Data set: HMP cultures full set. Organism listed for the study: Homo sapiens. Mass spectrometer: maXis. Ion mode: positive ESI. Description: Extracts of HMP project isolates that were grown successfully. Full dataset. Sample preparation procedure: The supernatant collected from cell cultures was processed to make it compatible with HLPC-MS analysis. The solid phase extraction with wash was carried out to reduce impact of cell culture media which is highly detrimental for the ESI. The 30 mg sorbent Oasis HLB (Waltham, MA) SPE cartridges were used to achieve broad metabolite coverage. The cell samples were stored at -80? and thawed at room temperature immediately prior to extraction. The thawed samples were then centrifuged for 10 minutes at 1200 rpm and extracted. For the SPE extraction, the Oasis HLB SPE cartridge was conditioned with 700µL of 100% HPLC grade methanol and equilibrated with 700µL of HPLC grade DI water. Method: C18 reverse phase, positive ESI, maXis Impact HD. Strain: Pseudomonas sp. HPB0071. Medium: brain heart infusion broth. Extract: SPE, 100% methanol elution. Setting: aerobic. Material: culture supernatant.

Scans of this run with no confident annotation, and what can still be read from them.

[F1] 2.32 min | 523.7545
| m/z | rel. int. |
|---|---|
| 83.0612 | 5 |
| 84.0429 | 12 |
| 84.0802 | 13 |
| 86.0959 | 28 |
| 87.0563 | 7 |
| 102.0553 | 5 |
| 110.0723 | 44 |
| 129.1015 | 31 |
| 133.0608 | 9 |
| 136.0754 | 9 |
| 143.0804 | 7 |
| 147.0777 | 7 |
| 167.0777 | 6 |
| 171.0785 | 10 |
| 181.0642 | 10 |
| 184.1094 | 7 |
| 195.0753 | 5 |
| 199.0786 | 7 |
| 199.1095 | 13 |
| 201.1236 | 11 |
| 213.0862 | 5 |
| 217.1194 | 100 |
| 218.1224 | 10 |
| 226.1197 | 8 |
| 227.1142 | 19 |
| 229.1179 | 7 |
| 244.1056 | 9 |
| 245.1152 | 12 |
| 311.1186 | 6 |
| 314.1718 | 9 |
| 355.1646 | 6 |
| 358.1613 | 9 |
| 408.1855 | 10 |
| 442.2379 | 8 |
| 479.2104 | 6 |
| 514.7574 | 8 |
Low-mass fragments fit 102.0553 C4H8NO2+, 87.0563 C3H7N2O+, 86.0959 C5H12N+, 84.0802 C5H10N+, 83.0612 C4H7N2+. Commonly read as 86.0959 (leucine or isoleucine immonium), though other structures fit.

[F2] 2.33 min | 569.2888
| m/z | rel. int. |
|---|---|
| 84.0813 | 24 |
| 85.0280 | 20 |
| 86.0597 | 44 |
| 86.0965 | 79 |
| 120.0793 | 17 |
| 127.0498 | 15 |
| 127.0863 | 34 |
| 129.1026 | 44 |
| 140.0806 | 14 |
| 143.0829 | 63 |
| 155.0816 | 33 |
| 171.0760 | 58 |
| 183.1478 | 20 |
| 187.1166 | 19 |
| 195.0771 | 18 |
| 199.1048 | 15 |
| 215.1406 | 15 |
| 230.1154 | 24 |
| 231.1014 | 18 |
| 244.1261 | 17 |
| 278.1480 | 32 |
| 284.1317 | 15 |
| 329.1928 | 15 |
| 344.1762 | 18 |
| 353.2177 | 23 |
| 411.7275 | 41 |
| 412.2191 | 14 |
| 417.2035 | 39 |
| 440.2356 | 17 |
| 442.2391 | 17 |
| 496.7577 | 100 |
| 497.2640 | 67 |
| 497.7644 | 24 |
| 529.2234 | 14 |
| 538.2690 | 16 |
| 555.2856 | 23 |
Low-mass fragments fit 129.1026 C6H13N2O+, 86.0965 C5H12N+, 86.0597 C4H8NO+, 85.0280 C4H5O2+, 84.0813 C5H10N+. Commonly read as 86.0965 (leucine or isoleucine immonium), 84.0813 (lysine or pipecolate immonium), though other structures fit.

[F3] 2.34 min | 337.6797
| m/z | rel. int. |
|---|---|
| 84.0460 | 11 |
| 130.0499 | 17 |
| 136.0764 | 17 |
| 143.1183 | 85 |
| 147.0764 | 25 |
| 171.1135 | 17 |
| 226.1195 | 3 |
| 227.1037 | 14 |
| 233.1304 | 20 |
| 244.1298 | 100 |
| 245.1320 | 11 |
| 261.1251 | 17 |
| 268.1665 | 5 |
Low-mass fragments fit 136.0764 C8H10NO+, 130.0499 C5H8NO3+. Commonly read as 136.0764 (tyrosine immonium), though other structures fit.

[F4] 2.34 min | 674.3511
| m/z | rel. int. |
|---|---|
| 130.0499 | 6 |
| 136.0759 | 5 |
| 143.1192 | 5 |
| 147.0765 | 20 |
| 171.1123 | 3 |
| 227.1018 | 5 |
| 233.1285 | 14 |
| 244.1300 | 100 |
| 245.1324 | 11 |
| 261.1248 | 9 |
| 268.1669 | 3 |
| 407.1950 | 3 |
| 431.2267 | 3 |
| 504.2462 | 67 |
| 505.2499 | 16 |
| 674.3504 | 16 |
Tentatively CC(N)C(=O)NC(C(=O)N1CCCC1C(=O)NC(Cc1ccc(O)cc1)C(=O)N1CCCC1C(=O)NC(CCC(N)=O)C(=O)O)C(C)C or a related isomer (C32H47N7O9, [M+H]+). Estimated probability 0.51.
Annotated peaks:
674.3504 C32H48N7O9+ (precursor)
233.1285 C13H17N2O2+
147.0765 C5H11N2O3+
136.0759 C8H10NO+
130.0499 C5H8NO3+
Chance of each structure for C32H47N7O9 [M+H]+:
51% CC(N)C(=O)NC(C(=O)N1CCCC1C(=O)NC(Cc1ccc(O)cc1)C(=O)N1CCCC1C(=O)NC(CCC(N)=O)C(=O)O)C(C)C
49% something else

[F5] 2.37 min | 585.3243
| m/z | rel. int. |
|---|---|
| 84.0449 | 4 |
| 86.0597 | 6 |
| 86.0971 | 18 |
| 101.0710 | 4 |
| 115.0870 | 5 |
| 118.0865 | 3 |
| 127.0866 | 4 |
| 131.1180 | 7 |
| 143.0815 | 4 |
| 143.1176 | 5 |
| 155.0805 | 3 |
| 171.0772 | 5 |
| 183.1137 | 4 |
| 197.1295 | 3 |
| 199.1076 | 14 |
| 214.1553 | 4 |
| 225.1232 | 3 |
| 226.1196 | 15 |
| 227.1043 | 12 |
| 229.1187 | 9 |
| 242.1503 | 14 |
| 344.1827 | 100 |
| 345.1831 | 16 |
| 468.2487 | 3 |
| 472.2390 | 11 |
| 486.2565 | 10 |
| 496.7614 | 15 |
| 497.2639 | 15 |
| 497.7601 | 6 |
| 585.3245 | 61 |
C26H45N6O9+; most likely C26H44N6O9 as [M+H]+. No structure assigned. Estimated probability 0.78.
Annotated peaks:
585.3245 C26H45N6O9+ (precursor)
486.2565 C21H36N5O8+ (C5H9NO lost)
472.2390 C20H34N5O8+
242.1503 C11H20N3O3+
214.1553 C10H20N3O2+
199.1076 C9H15N2O3+
183.1137 C9H15N2O2+
171.0772 C7H11N2O3+
143.1176 C7H15N2O+
131.1180 C6H15N2O+
115.0870 C5H11N2O+
86.0971 C5H12N+
86.0597 C4H8NO+
84.0449 C4H6NO+

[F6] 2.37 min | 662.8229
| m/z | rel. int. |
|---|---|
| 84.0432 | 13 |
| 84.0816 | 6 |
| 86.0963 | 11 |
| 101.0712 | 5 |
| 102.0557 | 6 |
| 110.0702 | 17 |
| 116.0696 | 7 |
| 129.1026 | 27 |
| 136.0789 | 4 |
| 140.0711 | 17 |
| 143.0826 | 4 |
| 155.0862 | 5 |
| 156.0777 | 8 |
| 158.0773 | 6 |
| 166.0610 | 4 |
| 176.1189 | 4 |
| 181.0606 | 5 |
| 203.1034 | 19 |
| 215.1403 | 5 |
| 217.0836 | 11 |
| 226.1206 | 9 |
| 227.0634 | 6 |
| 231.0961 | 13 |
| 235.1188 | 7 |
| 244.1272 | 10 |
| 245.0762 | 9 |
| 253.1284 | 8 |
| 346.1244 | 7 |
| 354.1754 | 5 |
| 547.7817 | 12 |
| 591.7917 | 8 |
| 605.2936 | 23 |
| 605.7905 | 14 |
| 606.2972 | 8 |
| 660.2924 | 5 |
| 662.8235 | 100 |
Low-mass fragments fit 155.0862 C12H11+, 140.0711 C7H10NO2+, 129.1026 C6H13N2O+, 116.0696 C5H10NO2+, 102.0557 C4H8NO2+, 101.0712 C4H9N2O+, 86.0963 C5H12N+, 84.0816 C5H10N+. Commonly read as 86.0963 (leucine or isoleucine immonium), 84.0816 (lysine or pipecolate immonium), though other structures fit.

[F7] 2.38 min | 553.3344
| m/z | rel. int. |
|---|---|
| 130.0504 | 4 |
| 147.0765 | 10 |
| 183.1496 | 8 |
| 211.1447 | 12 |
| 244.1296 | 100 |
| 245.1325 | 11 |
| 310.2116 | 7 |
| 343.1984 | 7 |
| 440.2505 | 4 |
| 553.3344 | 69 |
Tentatively CC(C)CC(N)C(=O)N1CCCC1C(=O)NC(C(=O)N1CCCC1C(=O)NC(CCC(N)=O)C(=O)O)C(C)C or a related isomer (C26H44N6O7, [M+H]+). Estimated probability 0.54.
Annotated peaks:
553.3344 C26H45N6O7+ (precursor)
310.2116 C16H28N3O3+
211.1447 C11H19N2O2+
183.1496 C10H19N2O+
147.0765 C5H11N2O3+
130.0504 C5H8NO3+
Chance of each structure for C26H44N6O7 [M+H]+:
54% CC(C)CC(N)C(=O)N1CCCC1C(=O)NC(C(=O)N1CCCC1C(=O)NC(CCC(N)=O)C(=O)O)C(C)C
7% CCC(C)C(N)C(=O)N1CCCC1C(=O)NC(C(=O)N1CCCC1C(=O)NC(CCC(N)=O)C(=O)O)C(C)C (in silico)
39% something else

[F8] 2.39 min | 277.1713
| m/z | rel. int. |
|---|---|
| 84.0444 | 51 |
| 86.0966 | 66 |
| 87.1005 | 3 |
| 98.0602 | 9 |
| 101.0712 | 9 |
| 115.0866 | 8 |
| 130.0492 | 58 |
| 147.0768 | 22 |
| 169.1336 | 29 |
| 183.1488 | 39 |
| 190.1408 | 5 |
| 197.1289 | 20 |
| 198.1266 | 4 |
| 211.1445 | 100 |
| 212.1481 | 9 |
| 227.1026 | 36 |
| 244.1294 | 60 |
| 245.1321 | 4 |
Low-mass fragments fit 115.0866 C5H11N2O+, 101.0712 C4H9N2O+, 86.0966 C5H12N+, 84.0444 C4H6NO+. Commonly read as 86.0966 (leucine or isoleucine immonium), 84.0444 (glutamate or glutamine fragment), though other structures fit.
